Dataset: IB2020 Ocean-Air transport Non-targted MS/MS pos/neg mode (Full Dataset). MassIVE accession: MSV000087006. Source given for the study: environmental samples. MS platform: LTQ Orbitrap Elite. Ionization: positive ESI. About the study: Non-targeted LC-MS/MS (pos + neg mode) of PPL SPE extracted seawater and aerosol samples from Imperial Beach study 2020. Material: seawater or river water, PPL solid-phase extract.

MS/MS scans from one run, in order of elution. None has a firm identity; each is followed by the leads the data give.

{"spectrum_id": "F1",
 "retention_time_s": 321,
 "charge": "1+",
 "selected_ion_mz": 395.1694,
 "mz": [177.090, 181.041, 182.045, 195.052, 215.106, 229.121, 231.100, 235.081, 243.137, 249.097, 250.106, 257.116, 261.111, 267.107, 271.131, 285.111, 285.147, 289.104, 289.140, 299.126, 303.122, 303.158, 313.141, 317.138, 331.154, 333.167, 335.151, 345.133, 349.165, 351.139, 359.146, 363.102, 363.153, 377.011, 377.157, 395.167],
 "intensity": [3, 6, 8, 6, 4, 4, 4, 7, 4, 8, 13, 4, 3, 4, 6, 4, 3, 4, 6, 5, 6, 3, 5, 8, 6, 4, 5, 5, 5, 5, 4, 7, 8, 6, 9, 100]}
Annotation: Likely formula C20H26O8 ([M+H]+, ion C20H27O8+).

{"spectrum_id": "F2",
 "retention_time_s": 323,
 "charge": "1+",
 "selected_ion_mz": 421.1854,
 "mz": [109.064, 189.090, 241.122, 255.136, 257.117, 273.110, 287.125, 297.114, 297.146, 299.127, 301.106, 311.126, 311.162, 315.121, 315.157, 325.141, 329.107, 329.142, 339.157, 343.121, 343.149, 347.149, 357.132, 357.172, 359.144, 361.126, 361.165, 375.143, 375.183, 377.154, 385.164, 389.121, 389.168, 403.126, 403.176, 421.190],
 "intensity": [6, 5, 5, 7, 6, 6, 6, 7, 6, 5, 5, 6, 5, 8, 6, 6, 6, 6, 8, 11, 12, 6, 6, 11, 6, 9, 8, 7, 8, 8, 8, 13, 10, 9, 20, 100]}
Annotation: Mass differences fit 2 H2O to 385.164, C2H6O to 375.143, C6H12O6 to 241.122. By mass alone: 109.064 C7H9O+.

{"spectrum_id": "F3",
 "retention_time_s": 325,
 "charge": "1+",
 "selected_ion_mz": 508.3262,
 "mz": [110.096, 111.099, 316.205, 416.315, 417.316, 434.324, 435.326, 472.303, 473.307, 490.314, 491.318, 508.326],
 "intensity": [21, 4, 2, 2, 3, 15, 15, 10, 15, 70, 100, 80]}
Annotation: Likely formula C28H45NO7 ([M+H]+, ion C28H46NO7+).

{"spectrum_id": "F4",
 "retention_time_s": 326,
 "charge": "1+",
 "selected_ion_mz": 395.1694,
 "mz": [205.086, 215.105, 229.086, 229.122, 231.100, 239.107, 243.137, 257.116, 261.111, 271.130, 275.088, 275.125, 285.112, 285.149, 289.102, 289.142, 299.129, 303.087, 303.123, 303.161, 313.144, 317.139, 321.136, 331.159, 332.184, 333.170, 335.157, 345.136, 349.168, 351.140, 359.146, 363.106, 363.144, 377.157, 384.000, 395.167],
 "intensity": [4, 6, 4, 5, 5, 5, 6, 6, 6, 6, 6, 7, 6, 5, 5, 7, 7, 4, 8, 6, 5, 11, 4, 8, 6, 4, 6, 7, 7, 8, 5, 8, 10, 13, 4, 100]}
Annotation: Composition C20H27O8+; not identified further. A better scan would help confirm this.

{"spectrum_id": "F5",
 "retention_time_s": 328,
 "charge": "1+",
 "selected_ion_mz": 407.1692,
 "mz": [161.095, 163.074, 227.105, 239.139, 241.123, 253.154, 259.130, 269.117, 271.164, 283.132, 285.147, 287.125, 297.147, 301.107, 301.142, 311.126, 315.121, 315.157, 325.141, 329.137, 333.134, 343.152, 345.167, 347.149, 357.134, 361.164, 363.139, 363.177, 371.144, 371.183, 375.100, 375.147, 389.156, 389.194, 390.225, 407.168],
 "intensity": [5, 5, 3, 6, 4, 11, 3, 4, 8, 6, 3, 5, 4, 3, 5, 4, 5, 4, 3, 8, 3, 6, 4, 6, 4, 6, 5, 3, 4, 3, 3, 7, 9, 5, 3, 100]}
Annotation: Tentative composition C21H27O8+.

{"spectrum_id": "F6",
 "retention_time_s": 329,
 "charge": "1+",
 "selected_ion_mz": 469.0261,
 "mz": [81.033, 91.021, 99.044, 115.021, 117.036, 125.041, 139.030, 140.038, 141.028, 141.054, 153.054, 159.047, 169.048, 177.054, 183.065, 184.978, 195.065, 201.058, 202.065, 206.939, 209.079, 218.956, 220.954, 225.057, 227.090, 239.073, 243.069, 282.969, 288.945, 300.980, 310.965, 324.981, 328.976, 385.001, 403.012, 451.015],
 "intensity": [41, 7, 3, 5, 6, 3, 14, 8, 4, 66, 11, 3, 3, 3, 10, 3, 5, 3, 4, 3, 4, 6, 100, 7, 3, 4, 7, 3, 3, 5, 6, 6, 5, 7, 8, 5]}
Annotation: By mass alone: 153.054 C8H9O3+, 141.054 C7H9O3+, 81.033 C5H5O+.

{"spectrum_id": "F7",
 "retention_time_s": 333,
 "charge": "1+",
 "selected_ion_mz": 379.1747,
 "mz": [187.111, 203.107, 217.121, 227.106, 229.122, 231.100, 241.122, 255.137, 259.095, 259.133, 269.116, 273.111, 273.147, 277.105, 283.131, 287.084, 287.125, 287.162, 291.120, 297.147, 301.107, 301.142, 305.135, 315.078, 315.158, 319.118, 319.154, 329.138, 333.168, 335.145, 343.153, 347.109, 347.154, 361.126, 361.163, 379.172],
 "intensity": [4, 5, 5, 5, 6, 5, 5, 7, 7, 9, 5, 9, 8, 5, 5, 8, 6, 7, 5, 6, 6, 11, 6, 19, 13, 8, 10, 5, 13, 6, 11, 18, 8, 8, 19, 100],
 "ion": ["C13H15O+", "C13H15O2+", "C14H17O2+", "C15H15O2+", "C15H17O2+", "C14H15O3+", "C16H17O2+", "C17H19O2+", "C15H15O4+", "C16H19O3+", "C17H17O3+", "C16H17O4+", "C17H21O3+", "", "C18H19O3+ (loss of C2H8O4)", "", "", "C18H23O3+ (loss of C2H4O4)", "", "C19H21O3+ (loss of CH6O4)", "", "C18H21O4+ (loss of C2H6O3)", "", "", "C19H23O4+ (loss of CH2O2 + H2O)", "", "", "C19H21O5+ (loss of CH6O2)", "C19H25O5+ (loss of CH2O2)", "", "C20H23O5+ (loss of 2 H2O)", "", "", "", "C20H25O6+ (loss of H2O)", "C20H27O7+ (precursor)"]}
Annotation: Likely formula C20H26O7 ([M+H]+, ion C20H27O7+).

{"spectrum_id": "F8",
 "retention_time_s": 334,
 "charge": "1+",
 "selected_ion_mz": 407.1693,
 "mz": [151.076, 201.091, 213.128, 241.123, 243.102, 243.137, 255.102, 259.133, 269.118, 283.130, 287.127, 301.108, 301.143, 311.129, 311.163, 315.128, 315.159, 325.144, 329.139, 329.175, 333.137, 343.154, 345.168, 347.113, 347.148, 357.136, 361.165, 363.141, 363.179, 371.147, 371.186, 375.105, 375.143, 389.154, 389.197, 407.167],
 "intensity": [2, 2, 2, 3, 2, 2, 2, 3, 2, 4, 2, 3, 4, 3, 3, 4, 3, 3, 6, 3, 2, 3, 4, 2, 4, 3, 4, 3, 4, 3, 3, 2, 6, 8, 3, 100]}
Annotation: Tentative composition C21H27O8+.

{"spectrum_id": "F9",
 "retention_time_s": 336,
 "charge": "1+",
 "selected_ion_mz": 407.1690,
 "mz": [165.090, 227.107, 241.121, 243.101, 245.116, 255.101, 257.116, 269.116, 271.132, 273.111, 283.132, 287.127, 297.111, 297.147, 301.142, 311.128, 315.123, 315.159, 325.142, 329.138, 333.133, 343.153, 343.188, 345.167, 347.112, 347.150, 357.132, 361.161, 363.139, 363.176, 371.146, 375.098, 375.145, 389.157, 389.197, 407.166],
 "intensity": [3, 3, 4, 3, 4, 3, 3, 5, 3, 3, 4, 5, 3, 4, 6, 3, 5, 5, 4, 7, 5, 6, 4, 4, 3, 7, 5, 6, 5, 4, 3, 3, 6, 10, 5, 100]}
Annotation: Mass differences fit H2O to 389.157, 2 H2O to 371.146, C6H10O5 to 245.116. By mass alone: 165.090 C10H13O2+.

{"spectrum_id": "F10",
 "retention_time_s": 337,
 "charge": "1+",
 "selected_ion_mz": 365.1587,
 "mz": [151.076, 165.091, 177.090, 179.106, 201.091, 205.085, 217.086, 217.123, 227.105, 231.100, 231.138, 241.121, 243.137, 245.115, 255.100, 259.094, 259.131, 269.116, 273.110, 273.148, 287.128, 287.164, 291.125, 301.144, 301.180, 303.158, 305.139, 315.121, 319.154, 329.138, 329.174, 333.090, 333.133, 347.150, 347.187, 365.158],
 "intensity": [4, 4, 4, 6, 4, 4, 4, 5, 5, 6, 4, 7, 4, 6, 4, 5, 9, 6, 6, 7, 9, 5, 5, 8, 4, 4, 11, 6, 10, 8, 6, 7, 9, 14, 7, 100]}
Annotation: Likely formula C19H24O7 ([M+H]+, ion C19H25O7+).

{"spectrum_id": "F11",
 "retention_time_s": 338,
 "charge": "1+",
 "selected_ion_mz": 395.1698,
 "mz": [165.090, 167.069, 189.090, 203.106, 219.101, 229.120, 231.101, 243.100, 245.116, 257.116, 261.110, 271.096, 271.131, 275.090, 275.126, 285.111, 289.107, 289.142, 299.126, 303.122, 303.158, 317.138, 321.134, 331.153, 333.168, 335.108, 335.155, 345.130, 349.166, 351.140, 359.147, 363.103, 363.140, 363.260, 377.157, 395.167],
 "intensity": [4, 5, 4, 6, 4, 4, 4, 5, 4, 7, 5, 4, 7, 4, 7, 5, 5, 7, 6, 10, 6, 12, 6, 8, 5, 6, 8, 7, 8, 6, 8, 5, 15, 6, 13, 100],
 "ion": ["C10H13O2+", "C9H11O3+", "C12H13O2+", "C13H15O2+", "C13H15O3+", "C15H17O2+", "C14H15O3+", "C15H15O3+", "C15H17O3+", "C16H17O3+", "", "", "C17H19O3+", "C15H15O5+", "C16H19O4+", "C17H17O4+", "", "C17H21O4+", "C18H19O4+ (loss of C2H8O4)", "C17H19O5+ (loss of C3H8O3)", "C18H23O4+ (loss of C2H4O4)", "", "", "C19H23O5+ (loss of CH2O2 + H2O)", "C19H25O5+ (loss of CH2O3)", "", "", "", "", "", "C20H23O6+ (loss of 2 H2O)", "", "", "", "C20H25O7+ (loss of H2O)", "C20H27O8+ (precursor)"]}
Annotation: Composition C20H27O8+; not identified further.

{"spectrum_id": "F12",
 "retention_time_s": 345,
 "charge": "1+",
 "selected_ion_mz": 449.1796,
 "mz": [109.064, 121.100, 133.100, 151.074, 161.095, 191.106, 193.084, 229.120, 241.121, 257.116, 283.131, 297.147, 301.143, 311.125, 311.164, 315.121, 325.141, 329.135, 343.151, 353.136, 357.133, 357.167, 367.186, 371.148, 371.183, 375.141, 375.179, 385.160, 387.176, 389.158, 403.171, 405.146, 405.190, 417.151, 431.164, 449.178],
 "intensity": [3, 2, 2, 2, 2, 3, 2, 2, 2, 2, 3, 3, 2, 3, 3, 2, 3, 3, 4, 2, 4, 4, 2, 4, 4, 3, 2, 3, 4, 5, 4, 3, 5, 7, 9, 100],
 "ion": ["C7H9O+", "C9H13+", "C10H13+", "C9H11O2+", "C11H13O+", "C12H15O2+", "", "", "C16H17O2+", "C16H17O3+", "C18H19O3+", "C19H21O3+", "C18H21O4+", "", "C20H23O3+", "C18H19O5+", "C20H21O4+", "", "", "C21H21O5+ (loss of C2H8O4)", "C20H21O6+ (loss of C3H8O3)", "C21H25O5+ (loss of C2H4O4)", "", "C21H23O6+ (loss of C2H6O3)", "C22H27O5+ (loss of CH2O4)", "", "C21H27O6+ (loss of C2H2O3)", "", "", "C21H25O7+ (loss of C2H4O2)", "", "", "C22H29O7+ (loss of CO2)", "", "", "C23H29O9+ (precursor)"]}
Annotation: Composition C23H29O9+; not identified further. A better scan would help confirm this.

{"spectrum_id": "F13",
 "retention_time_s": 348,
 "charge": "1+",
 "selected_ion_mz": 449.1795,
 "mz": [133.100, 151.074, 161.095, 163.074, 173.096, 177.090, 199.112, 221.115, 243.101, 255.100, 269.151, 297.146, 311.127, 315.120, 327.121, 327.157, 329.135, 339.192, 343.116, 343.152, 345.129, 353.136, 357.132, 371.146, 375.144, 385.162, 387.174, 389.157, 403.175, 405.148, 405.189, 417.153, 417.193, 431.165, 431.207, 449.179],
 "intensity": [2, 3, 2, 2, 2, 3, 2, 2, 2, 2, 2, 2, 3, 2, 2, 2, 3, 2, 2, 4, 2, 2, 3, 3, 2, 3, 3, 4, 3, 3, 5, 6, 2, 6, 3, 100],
 "ion": ["C10H13+", "C9H11O2+", "C11H13O+", "C10H11O2+", "C12H13O+", "C11H13O2+", "C14H15O+", "", "C15H15O3+", "C16H15O3+", "C18H21O2+", "", "C19H19O4+", "", "C19H19O5+", "C20H23O4+", "", "", "C19H19O6+", "C20H23O5+", "", "", "C20H21O6+ (loss of C3H8O3)", "", "", "C22H25O6+ (loss of CH2O2 + H2O)", "", "C21H25O7+ (loss of C2H4O2)", "", "", "C22H29O7+ (loss of CO2)", "C22H25O8+ (loss of CH4O)", "", "", "", "C23H29O9+ (precursor)"]}
Annotation: Tentative composition C23H29O9+. A better scan would help confirm this.

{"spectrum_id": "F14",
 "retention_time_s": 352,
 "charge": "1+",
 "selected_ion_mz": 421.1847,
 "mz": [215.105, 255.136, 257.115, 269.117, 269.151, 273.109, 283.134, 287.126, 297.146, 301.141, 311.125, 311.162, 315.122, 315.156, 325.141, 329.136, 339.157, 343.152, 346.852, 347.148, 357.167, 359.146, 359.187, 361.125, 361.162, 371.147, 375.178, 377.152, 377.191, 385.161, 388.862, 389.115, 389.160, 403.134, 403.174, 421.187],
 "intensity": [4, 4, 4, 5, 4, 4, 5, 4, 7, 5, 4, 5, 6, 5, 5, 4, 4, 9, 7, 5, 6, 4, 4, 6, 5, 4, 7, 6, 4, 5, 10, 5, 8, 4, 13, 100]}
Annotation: Mass differences fit H2O to 403.174, CH2O2 to 375.178, C2H4O2 to 361.162, CH2O2 + H2O to 357.167.

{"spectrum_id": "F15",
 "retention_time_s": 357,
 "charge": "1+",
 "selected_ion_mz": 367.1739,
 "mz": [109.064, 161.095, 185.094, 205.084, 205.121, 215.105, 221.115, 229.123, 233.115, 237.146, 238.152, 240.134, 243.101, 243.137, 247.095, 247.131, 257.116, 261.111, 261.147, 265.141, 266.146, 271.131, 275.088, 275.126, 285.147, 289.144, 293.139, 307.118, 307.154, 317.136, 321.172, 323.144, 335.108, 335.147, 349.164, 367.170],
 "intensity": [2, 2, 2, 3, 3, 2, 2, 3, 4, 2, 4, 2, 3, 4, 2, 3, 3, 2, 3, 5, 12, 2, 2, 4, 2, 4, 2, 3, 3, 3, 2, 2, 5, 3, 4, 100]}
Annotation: Mass differences fit CH4O to 335.147, C6H10O4 to 221.115, C6H10O5 to 205.121.

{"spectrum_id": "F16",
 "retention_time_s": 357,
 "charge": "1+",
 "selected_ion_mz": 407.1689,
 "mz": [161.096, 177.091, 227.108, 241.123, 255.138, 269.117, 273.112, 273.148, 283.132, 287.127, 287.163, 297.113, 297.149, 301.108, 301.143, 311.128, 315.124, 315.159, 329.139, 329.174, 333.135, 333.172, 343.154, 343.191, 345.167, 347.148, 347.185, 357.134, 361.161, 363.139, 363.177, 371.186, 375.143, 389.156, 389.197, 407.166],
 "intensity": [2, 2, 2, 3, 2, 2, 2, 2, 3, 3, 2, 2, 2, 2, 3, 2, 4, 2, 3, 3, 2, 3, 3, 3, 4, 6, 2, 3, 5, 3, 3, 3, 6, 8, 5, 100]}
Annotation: Composition C21H27O8+; not identified further. A better scan would help confirm this.
